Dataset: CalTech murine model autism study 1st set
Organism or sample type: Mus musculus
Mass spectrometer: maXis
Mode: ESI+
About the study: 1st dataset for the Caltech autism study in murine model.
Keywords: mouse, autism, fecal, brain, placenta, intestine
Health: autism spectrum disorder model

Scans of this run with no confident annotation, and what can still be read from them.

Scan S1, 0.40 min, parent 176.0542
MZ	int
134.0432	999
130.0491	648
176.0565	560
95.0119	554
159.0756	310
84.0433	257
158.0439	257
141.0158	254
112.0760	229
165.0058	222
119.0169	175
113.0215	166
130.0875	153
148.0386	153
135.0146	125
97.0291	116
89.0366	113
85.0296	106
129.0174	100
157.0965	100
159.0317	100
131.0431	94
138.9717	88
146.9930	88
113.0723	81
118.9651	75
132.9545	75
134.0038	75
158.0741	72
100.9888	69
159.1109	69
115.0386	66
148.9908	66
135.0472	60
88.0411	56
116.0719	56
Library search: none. Tentative formulas, best first: C6H10NO5+ (50% of fragment height). Assuming C6H10NO5+: assigned ions: 158.0439 C6H8NO4+, 134.0432 C4H8NO4+, 130.0491 C5H8NO3+, 129.0174 C5H5O4+, 115.0386 C5H7O3+, 95.0119 C5H3O2+, 84.0433 C4H6NO+. Losses from the precursor: H2O to 158.0439, H2O + NH3 to 141.0158, C2H2O to 134.0432, CH2O2 to 130.0491.

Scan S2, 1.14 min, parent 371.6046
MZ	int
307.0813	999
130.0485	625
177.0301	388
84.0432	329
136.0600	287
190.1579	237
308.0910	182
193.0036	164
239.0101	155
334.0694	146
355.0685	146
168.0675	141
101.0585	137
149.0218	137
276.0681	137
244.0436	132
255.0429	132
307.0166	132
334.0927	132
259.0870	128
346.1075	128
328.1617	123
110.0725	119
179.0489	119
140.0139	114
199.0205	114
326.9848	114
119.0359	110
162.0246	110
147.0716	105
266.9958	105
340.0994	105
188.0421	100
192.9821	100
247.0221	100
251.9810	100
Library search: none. Formula: undetermined. Fragments with one fitting formula: 130.0485 C5H8NO3+, 84.0432 C4H6NO+. Often a marker: 84.0432 (glutamate or glutamine fragment); isomers are possible.

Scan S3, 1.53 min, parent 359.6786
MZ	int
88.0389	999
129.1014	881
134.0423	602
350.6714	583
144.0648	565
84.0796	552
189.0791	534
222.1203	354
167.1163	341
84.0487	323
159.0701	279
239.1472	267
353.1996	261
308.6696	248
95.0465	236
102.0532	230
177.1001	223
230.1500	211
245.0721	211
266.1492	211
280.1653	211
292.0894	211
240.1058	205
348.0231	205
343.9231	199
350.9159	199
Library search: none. Formula: undetermined. Fragments with one fitting formula: 144.0648 C6H10NO3+, 88.0389 C3H6NO2+, 84.0796 C5H10N+. Often a marker: 84.0796 (lysine or pipecolate immonium); isomers are possible.

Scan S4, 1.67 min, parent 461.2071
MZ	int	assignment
313.1389	999
242.0990	319	C9H17NNaO5+
180.0872	233
314.1431	202
194.1024	93	C7H16NO5+
243.1013	62
252.0710	47	C8H14NO8+
134.0401	40
331.1548	39
450.1692	34
153.0610	33
315.1489	31
129.1033	26
166.0708	25
220.1142	25
151.0631	24
102.0523	24
458.2368	23
459.2359	22
181.0909	21
332.1544	21
Ion formula probably C18H34N2NaO10+.
Candidates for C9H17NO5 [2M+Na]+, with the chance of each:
- pantothenic acid, CC(C)(CO)C(O)C(=O)NCCC(=O)O: 30%
- none of these: 70%

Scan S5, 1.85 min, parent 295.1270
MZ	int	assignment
166.0862	999	C9H12NO2+
295.1278	839	precursor
120.0801	591	C8H10N+
121.0853	332	C5H13O3+
86.0946	313
136.0600	242	C4H10NO4+
232.0918	207
278.1031	161
293.1869	144
150.0643	122
129.1008	114	C6H13N2O+
146.0323	109
159.1122	103	C7H15N2O2+
243.1775	101
166.0605	93
143.1149	87
256.1760	82
84.0439	79	C4H6NO+
130.1284	79
233.9878	79
118.0860	76	C5H12NO2+
171.1094	73
137.0774	71
293.1187	71
281.9012	68
93.0683	65
145.0951	65
152.0714	65
180.1151	65
198.9991	65
292.0642	65
117.0727	63
273.1112	63
88.0385	60	C3H6NO2+
131.0484	60	C9H7O+
213.1245	60
Tentatively Glutamylphenylalanine, NC(CCC(=O)NC(Cc1ccccc1)C(=O)O)C(=O)O (C14H18N2O5, [M+H]+). Class: Carboxylic acids and derivatives.
Candidates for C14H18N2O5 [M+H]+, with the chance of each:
- Glutamylphenylalanine, NC(CCC(=O)NC(Cc1ccccc1)C(=O)O)C(=O)O: 56%
- none of these: 44%

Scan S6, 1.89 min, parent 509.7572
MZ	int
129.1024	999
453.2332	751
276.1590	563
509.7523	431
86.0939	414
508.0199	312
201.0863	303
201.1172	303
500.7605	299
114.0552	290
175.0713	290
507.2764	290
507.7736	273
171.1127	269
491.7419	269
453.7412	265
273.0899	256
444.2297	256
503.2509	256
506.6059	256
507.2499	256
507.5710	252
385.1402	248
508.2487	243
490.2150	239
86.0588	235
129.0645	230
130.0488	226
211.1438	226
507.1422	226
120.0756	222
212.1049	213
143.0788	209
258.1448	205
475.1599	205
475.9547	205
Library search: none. Formula: undetermined. Fragments with one fitting formula: 130.0488 C5H8NO3+, 129.1024 C6H13N2O+, 129.0645 C5H9N2O2+, 114.0552 C5H8NO2+, 86.0588 C4H8NO+.

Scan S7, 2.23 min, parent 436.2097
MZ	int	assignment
436.2113	999	precursor
307.1690	506	C13H27N2O4S+
162.0209	424	C5H8NO3S+
187.1130	280
159.0831	269	C8H15OS+
290.1404	234	C13H24NO4S+
161.0971	210
186.1284	202
361.1748	176
143.0841	168	C11H11+
179.0453	128	C8H7N2O3+
272.1373	128	C15H18N3O2+
184.0750	125
343.1606	123	C16H25NO7+•
137.0478	112
373.1718	107
402.0071	104
130.0470	99
120.0792	93	C8H10N+
122.0690	93
183.1096	93
253.0691	93
392.6718	93
309.1419	91	C15H21N2O5+
274.0768	88	C10H14N2O7+•
201.0852	85	C8H13N2O4+
287.1479	85	C14H23O6+
399.1789	85	C18H29N3O5S+•
419.9537	85
434.2598	85
116.0158	83	C4H6NOS+
250.1574	80	C10H24N3O2S+
109.1057	77
135.0569	77
242.1678	77	C12H24N3S+
362.1920	77	C15H28N3O7+
Tentatively Glutamyl-S-(C8H17O)-cysteinylglycine, CCCCCCCC(O)SCC(NC(=O)CCC(N)C(=O)O)C(=O)NCC(=O)O or a related isomer (C18H33N3O7S, [M+H]+).
Candidates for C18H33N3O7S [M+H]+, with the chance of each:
- Glutamyl-S-(C8H17O)-cysteinylglycine, CCCCCCCC(O)SCC(NC(=O)CCC(N)C(=O)O)C(=O)NCC(=O)O: 11%
- NC(CCC(=O)NC(CSCCCCCCCCO)C(=O)NCC(=O)O)C(=O)O (in silico): 5%
- CCC(O)CCCCCSCC(NC(=O)CCC(N)C(=O)O)C(=O)NCC(=O)O (in silico): 4%
- none of these: 80%

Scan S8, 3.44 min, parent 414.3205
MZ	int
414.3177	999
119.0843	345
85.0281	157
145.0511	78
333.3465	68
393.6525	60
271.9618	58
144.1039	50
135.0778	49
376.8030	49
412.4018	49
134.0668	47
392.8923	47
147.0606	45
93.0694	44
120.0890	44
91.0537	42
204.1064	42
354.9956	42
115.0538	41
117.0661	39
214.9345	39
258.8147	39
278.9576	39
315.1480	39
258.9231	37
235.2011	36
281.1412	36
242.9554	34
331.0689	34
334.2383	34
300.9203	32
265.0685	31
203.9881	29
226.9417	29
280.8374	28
Ion formula probably C23H44NO5+.

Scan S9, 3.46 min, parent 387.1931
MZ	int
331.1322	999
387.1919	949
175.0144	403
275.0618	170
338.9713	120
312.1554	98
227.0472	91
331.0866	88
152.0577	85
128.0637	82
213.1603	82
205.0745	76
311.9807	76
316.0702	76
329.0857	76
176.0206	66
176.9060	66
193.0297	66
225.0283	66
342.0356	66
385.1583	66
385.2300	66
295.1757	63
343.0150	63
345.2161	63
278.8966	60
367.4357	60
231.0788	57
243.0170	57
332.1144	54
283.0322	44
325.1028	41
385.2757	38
Ion formula probably C21H27N2O5+. This scan alone may not settle the call.

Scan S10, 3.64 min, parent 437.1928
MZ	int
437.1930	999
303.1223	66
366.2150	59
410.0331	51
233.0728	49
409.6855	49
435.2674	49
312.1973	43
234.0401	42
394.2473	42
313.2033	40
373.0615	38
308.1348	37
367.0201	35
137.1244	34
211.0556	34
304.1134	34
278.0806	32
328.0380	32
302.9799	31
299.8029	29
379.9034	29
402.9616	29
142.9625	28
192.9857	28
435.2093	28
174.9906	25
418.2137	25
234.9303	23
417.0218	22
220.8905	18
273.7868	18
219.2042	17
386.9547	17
Ion formula C24H30NaO6+; adduct and structure open. Another ion of the same compound would help confirm this.

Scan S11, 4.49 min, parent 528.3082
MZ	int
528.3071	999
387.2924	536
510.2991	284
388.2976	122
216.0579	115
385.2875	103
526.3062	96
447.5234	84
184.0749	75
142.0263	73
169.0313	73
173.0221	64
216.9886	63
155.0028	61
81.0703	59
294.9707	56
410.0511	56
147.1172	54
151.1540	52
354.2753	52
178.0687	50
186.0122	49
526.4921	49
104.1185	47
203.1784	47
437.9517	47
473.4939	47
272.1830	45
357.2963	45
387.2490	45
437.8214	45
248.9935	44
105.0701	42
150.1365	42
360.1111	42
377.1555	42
Ion formula probably C27H47NO7P+. This scan alone may not settle the call.

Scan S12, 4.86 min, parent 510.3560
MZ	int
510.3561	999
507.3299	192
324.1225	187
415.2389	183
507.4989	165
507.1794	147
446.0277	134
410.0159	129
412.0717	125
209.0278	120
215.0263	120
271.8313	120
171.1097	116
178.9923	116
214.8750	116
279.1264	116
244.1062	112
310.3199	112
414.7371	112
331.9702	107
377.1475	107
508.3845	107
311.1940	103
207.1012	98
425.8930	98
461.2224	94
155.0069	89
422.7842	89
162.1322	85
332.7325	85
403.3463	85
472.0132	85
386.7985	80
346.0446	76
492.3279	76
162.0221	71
Ion formula probably C25H53NO7P+. This scan alone may not settle the call.

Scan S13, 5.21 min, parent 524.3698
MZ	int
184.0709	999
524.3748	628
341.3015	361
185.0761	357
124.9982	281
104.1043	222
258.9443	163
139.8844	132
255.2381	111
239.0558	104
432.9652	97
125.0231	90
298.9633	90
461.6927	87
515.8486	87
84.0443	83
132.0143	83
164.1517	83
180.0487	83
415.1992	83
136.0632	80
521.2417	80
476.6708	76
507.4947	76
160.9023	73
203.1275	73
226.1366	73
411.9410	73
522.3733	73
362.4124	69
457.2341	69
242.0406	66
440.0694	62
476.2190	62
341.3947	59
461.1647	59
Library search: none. Formula: undetermined. Fragments with one fitting formula: 125.0231 C6H5O3+, 84.0443 C4H6NO+.

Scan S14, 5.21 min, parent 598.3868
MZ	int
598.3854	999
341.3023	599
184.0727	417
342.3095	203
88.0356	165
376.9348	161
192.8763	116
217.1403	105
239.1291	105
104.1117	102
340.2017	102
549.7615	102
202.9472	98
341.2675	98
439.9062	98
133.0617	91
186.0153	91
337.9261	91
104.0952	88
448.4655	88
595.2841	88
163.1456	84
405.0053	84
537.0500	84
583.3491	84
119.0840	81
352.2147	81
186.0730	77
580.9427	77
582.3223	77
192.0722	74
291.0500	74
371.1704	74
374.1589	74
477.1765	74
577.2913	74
Ion formula probably C32H57NO7P+. This scan alone may not settle the call.

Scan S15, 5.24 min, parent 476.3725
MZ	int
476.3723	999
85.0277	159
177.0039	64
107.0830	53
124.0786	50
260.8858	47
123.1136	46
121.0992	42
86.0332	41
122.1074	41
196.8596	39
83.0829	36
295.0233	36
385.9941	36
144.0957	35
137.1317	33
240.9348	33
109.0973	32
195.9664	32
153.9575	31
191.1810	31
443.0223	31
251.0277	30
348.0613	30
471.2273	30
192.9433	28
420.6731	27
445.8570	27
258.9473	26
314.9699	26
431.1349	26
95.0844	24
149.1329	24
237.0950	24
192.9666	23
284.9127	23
Ion formula probably C29H50NO4+.

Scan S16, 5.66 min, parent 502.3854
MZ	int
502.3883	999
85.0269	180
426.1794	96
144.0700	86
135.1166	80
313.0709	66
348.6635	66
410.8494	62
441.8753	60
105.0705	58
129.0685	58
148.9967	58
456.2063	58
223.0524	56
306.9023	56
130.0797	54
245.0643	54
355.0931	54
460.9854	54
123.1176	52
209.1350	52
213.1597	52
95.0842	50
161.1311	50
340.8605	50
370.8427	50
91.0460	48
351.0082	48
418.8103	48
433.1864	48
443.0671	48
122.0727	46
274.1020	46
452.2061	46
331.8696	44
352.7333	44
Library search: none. Formula: undetermined. Fragments with one fitting formula: 161.1311 C12H17+, 135.1166 C10H15+, 129.0685 C10H9+.
